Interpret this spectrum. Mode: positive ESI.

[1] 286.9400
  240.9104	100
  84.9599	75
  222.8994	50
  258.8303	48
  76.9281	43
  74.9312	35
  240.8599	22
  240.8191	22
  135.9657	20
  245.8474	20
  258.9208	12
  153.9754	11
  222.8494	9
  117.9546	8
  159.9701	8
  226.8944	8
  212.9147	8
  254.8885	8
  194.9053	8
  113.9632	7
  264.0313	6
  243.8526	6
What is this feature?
Reads as inorganic or metal-containing ion. Elutes at 6.8 min.

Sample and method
Instrument: Q Exactive
Study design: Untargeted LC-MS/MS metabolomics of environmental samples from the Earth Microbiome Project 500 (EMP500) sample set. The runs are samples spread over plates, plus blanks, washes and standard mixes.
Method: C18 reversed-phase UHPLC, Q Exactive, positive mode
Run type: blank
Data set: EMP 500 Metabolomics
Accession: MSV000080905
